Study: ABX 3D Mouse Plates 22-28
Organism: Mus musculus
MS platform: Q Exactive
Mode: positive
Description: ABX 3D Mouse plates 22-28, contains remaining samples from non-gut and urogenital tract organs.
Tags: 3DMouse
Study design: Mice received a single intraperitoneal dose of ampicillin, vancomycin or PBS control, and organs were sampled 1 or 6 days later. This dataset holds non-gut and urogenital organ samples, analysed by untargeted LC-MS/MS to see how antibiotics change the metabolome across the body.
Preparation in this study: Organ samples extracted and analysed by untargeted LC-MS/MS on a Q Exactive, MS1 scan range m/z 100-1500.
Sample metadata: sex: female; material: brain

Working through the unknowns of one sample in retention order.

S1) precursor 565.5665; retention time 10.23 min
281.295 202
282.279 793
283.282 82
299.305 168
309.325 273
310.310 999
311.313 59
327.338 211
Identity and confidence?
[M+H]+ of C36H72N2O2; probably N-[2-(hexadecanoylamino)ethyl]octadecanamide, CCCCCCCCCCCCCCCCCC(=O)NCCNC(=O)CCCCCCCCCCCCCCC or a near isomer.
Candidates for C36H72N2O2 [M+H]+, with the chance of each: N-[2-(hexadecanoylamino)ethyl]octadecanamide, CCCCCCCCCCCCCCCCCC(=O)NCCNC(=O)CCCCCCCCCCCCCCC (73%) | none of these (27%)
Peaks: 281.295: C18H37N2+ | 282.279: C18H36NO+ | 299.305: C18H39N2O+ | 310.310: C20H40NO+ | 327.338: C20H43N2O+

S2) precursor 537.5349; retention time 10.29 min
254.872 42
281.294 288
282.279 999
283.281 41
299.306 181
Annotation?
Tentatively N-[2-(hexadecanoylamino)ethyl]hexadecanamide, CCCCCCCCCCCCCCCC(=O)NCCNC(=O)CCCCCCCCCCCCCCC or a related isomer (C34H68N2O2, [M+H]+).
Candidates for C34H68N2O2 [M+H]+, with the chance of each: N-[2-(hexadecanoylamino)ethyl]hexadecanamide, CCCCCCCCCCCCCCCC(=O)NCCNC(=O)CCCCCCCCCCCCCCC (68%) | none of these (32%)
Peaks: 281.294: C18H37N2+ | 282.279: C18H36NO+ | 299.306: C18H39N2O+

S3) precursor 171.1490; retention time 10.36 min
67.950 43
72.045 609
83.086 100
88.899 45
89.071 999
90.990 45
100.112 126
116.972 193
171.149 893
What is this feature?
Tentatively 3-Cyclohexyl-1,1-dimethylurea, CN(C)C(=O)NC1CCCCC1 (C9H18N2O, [M+H]+).
Candidates for C9H18N2O [M+H]+, with the chance of each: 3-Cyclohexyl-1,1-dimethylurea, CN(C)C(=O)NC1CCCCC1 (57%) | none of these (43%)
Peaks: 72.045: C3H6NO+ (loss of C6H13N) | 83.086: C6H11+ (loss of C3H8N2O) | 89.071: C3H9N2O+ (loss of C6H10) | 100.112: C6H14N+ (loss of C3H5NO) | 171.149: C9H19N2O+ precursor

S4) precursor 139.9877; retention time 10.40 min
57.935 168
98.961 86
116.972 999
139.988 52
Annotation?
Reads as inorganic or metal-containing ion. A better scan would help confirm this.

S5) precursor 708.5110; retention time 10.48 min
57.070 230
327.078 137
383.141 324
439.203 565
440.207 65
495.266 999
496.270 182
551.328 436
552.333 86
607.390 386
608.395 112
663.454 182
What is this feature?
Neutral losses: C2H7N to 663.454. Low-mass fragments fit 57.070 C4H9+.

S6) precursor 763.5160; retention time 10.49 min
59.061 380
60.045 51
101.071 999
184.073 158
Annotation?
Low-mass fragments fit 101.071 C4H9N2O+, 60.045 C2H6NO+, 59.061 C2H7N2+.

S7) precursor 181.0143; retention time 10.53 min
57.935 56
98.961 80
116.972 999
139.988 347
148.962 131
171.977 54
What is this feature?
Reads as inorganic or metal-containing ion.

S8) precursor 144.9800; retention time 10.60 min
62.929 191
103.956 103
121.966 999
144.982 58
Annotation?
Reads as inorganic or metal-containing ion. A better scan would help confirm this.

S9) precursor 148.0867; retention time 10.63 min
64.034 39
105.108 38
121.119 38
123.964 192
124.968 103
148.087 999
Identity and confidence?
Ion formula C8H10N3+; adduct and structure open. A better scan would help confirm this.

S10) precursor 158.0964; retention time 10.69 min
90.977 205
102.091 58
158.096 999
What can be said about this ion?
Reads as inorganic or metal-containing ion. A better scan would help confirm this.

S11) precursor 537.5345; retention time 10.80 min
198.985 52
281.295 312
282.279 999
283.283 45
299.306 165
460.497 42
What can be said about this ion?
Tentatively N-[2-(hexadecanoylamino)ethyl]hexadecanamide, CCCCCCCCCCCCCCCC(=O)NCCNC(=O)CCCCCCCCCCCCCCC or a related isomer (C34H68N2O2, [M+H]+). Likely class: Fatty Acyls.
Candidates for C34H68N2O2 [M+H]+, with the chance of each: N-[2-(hexadecanoylamino)ethyl]hexadecanamide, CCCCCCCCCCCCCCCC(=O)NCCNC(=O)CCCCCCCCCCCCCCC (68%) | none of these (32%)
Peaks: 281.295: C18H37N2+ | 282.279: C18H36NO+ | 299.306: C18H39N2O+

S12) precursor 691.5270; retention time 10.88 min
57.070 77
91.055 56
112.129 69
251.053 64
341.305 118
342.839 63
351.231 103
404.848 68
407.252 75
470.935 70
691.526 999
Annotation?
A weak lead: PA 35:0, C38H75O8P, [M+H]+.

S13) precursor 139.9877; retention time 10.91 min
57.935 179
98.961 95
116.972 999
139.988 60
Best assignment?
Reads as inorganic or metal-containing ion.

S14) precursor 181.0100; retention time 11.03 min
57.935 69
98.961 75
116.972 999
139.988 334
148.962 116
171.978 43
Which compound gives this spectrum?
Reads as inorganic or metal-containing ion.

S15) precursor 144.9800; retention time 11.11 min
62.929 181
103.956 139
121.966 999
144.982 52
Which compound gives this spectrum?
Reads as inorganic or metal-containing ion. A better scan would help confirm this.

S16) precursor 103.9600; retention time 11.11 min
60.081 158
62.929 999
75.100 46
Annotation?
Reads as inorganic or metal-containing ion. A better scan would help confirm this.

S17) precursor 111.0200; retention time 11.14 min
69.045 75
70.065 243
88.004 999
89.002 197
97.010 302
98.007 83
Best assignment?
Unknown.

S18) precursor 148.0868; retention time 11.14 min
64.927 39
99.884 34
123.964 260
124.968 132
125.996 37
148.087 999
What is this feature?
Best ion formula, uncertain: C8H10N3+. A better scan would help confirm this.

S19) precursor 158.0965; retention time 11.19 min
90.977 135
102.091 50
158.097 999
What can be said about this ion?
Reads as inorganic or metal-containing ion. A better scan would help confirm this.
